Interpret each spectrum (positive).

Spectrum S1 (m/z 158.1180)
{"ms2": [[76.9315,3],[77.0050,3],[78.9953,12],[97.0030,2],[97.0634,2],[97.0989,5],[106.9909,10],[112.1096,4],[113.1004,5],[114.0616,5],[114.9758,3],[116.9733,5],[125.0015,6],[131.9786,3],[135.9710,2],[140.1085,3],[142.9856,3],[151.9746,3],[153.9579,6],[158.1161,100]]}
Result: Tentative composition C8H16NO2+. Eluted at 131 s.

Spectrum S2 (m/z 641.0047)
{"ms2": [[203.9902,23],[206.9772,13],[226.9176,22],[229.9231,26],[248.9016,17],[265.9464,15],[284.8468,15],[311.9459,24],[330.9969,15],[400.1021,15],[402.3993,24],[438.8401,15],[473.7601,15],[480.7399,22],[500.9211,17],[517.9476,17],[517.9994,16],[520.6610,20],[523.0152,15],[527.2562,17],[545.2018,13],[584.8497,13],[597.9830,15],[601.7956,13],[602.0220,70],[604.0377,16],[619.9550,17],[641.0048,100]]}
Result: Reads as inorganic or metal-containing ion. Eluted at 82 s.

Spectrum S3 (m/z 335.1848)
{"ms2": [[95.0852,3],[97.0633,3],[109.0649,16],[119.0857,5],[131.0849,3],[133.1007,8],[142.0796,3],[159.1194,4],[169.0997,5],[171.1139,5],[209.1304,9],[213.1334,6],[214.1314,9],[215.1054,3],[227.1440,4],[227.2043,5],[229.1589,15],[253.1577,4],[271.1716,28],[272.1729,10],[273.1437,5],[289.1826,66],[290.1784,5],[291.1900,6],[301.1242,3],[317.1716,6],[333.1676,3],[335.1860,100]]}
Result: Composition C19H27O5+; not identified further. A better scan would help confirm this. Eluted at 224 s.

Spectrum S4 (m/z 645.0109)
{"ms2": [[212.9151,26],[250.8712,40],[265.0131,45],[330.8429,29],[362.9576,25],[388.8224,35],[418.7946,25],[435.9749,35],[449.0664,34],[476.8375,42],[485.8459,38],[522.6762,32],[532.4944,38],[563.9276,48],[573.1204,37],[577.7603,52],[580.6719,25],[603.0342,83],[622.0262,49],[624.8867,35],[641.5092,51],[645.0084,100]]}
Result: Reads as inorganic or metal-containing ion. Eluted at 33 s.

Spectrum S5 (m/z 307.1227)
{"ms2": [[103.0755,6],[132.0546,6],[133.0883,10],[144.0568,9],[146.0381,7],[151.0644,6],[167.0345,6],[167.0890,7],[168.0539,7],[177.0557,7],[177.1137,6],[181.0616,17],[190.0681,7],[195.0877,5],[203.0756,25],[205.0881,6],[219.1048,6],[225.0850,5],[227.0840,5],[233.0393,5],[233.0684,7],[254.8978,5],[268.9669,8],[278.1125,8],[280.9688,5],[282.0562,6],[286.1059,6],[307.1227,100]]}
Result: Small ions: 132.0546 C7H6N3+, 103.0755 C5H11O2+. Eluted at 174 s.

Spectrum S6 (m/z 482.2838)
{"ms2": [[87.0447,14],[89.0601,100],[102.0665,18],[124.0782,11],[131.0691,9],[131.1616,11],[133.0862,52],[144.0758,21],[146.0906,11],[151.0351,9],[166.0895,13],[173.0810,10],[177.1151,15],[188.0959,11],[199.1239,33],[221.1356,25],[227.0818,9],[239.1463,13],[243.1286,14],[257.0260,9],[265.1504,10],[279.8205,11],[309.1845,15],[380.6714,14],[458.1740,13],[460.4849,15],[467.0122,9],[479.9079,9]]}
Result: Small ions: 144.0758 C5H10N3O2+, 133.0862 C6H13O3+, 89.0601 C4H9O2+, 87.0447 C4H7O2+. Commonly read as 133.0862 (polyethylene glycol unit), 89.0601 (polyethylene glycol unit), though other structures fit. Eluted at 222 s.

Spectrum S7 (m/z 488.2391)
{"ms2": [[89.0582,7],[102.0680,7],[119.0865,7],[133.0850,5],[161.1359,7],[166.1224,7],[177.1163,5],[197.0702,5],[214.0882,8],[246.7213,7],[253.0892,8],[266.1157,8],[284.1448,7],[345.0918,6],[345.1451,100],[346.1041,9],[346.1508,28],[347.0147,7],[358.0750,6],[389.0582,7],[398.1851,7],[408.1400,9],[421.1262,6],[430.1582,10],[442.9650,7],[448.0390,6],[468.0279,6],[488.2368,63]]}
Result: Composition C25H34N3O7+; not identified further. A better scan would help confirm this. Eluted at 214 s.
Peaks:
  166.1224: C10H16NO+
  197.0702: C12H9N2O+
  266.1157: C17H16NO2+
  284.1448: C9H22N3O7+
  345.1451: C18H21N2O5+
  398.1851: C25H24N3O2+ (H10O5 lost)
  430.1582: C21H24N3O7+ (C4H10 lost)
  488.2368: precursor

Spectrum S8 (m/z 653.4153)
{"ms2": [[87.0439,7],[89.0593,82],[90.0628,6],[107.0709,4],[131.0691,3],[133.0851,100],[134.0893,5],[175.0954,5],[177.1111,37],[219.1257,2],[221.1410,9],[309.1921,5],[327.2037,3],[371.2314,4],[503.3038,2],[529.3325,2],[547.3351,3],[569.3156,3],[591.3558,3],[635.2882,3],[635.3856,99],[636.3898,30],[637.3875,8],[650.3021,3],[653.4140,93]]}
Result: Small ions: 89.0593 C4H9O2+, 87.0439 C4H7O2+. Commonly read as 89.0593 (polyethylene glycol unit), though other structures fit. Eluted at 179 s.

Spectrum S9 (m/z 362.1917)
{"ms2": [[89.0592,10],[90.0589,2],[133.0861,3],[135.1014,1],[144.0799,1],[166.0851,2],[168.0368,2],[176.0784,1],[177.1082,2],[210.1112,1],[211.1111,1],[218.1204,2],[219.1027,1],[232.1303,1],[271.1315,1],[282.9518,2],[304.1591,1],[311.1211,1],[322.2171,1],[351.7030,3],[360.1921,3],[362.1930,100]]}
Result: Small ions: 144.0799 C10H10N+, 135.1014 C6H15O3+, 133.0861 C6H13O3+, 89.0592 C4H9O2+. Commonly read as 133.0861 (polyethylene glycol unit), 89.0592 (polyethylene glycol unit), though other structures fit. Eluted at 184 s.

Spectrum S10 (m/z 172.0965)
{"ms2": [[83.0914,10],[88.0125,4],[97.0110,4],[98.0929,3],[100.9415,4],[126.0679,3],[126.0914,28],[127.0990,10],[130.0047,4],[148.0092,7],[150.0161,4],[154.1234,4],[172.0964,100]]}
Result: Tentatively Levetiracetam acid, CCC(C(=O)O)N1CCCC1=O (C8H13NO3, [M+H]+). Eluted at 133 s.

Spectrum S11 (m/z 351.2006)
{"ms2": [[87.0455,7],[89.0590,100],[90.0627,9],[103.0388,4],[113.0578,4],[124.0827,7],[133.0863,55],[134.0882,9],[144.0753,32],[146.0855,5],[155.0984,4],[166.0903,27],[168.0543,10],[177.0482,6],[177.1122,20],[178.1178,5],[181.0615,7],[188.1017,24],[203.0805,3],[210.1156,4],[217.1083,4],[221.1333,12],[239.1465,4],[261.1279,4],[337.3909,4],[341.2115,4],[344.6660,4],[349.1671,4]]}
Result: Tentative composition C16H31O8+. Another ion of the same compound would help confirm this. Eluted at 184 s.
Peaks:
  89.0590: C4H9O2+
  133.0863: C6H13O3+
  177.1122: C8H17O4+

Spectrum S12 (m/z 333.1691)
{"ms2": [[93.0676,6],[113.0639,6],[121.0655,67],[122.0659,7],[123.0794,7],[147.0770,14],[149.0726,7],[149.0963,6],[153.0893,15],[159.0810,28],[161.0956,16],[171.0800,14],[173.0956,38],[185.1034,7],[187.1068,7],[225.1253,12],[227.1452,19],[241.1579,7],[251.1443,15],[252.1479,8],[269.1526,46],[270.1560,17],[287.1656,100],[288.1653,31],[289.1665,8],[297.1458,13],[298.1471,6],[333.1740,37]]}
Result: Tentative composition C19H25O5+. Another ion of the same compound would help confirm this. Eluted at 214 s.

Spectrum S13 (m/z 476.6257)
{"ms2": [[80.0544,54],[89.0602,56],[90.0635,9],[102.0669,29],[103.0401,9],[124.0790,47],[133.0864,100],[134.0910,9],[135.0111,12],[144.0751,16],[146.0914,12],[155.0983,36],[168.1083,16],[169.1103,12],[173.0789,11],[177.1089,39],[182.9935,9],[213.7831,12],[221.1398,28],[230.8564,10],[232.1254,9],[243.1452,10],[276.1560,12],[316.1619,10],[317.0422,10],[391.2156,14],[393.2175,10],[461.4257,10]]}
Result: Small ions: 146.0914 C5H12N3O2+, 133.0864 C6H13O3+, 89.0602 C4H9O2+. Commonly read as 133.0864 (polyethylene glycol unit), 89.0602 (polyethylene glycol unit), though other structures fit. Eluted at 223 s.

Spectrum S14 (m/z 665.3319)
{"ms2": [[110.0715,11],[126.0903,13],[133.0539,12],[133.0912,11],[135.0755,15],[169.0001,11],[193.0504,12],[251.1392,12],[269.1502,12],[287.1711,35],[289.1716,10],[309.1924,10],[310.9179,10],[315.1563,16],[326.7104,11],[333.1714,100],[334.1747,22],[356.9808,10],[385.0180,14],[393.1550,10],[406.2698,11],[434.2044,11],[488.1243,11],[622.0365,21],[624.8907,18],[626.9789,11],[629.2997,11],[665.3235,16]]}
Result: Tentative composition C38H49O10+. Another ion of the same compound would help confirm this. Eluted at 216 s.

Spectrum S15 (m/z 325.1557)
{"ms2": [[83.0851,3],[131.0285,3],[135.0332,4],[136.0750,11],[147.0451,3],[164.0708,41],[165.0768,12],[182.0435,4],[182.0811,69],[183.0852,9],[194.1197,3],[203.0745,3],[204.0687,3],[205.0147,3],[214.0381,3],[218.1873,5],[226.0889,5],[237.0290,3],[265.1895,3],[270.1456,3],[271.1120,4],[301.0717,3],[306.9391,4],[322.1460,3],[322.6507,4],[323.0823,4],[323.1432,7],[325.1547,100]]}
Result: Tentative composition C19H21N2O3+. A better scan would help confirm this. Eluted at 177 s.
Peaks:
  83.0851: C6H11+
  136.0750: C8H10NO+
  164.0708: C9H10NO2+
  182.0811: C9H12NO3+
  325.1547: precursor

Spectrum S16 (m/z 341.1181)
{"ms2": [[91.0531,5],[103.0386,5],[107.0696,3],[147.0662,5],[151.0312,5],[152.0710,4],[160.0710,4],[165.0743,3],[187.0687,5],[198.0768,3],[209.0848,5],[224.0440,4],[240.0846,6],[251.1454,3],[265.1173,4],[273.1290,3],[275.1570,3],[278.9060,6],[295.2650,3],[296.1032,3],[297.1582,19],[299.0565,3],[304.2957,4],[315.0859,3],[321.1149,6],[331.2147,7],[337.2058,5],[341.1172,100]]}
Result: Small ions: 152.0710 C8H10NO2+, 107.0696 C4H11O3+, 103.0386 C4H7O3+. Eluted at 127 s.

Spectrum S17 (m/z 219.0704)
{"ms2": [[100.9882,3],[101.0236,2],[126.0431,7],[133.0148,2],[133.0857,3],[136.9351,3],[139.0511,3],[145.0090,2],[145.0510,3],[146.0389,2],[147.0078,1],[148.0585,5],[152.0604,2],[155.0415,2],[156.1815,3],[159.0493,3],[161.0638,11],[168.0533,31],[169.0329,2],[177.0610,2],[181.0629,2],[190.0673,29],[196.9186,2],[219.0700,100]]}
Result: Neutral losses: C2H4O2 to 159.0493. Small ions: 101.0236 C4H5O3+. Eluted at 150 s.

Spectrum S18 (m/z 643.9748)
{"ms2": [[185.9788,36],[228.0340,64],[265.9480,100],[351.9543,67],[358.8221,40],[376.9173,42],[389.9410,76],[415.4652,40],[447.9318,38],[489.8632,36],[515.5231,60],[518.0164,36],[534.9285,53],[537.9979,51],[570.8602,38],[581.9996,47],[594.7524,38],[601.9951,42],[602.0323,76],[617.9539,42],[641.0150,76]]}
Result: Reads as inorganic or metal-containing ion. Eluted at 108 s.

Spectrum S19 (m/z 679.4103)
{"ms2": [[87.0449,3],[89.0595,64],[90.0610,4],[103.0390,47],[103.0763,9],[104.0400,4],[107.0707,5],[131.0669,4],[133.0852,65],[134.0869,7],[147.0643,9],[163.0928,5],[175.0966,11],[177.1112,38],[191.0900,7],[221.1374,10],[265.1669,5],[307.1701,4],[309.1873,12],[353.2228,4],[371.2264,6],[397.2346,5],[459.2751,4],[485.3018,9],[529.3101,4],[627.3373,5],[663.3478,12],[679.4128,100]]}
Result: [M+H]+ of C30H62O16, probably HO-PEG15-OH, OCCOCCOCCOCCOCCOCCOCCOCCOCCOCCOCCOCCOCCOCCOCCO. A better scan would help confirm this. Eluted at 184 s.
Peaks:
  87.0449: C4H7O2+
  89.0595: C4H9O2+ (*CCOCCO)
  103.0390: C4H7O3+
  107.0707: C4H11O3+ (*OCCOCCO)
  133.0852: C6H13O3+ (*CCOCCOCCO)
  147.0643: C6H11O4+
  175.0966: C8H15O4+
  177.1112: C8H17O4+ (*CCOCCOCCOCCO)
  191.0900: C8H15O5+
  221.1374: C10H21O5+ (*CCOCCOCCOCCOCCO)
  307.1701: C21H23O2+
  371.2264: C16H35O9+ (*OCCOCCOCCOCCOCCOCCOCCOCCO)
  679.4128: precursor
Structure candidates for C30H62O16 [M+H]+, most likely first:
  HO-PEG15-OH, OCCOCCOCCOCCOCCOCCOCCOCCOCCOCCOCCOCCOCCOCCOCCO (0.84)
  something else (0.16)

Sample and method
Organism: Homo sapiens
Mass spectrometer: maXis impact HD
Study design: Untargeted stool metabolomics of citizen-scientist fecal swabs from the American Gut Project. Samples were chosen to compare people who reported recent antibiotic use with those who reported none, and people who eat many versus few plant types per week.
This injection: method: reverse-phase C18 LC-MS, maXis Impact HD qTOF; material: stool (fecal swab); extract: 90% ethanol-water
Title: American Gut Phase 1 - Metabolomics
MassIVE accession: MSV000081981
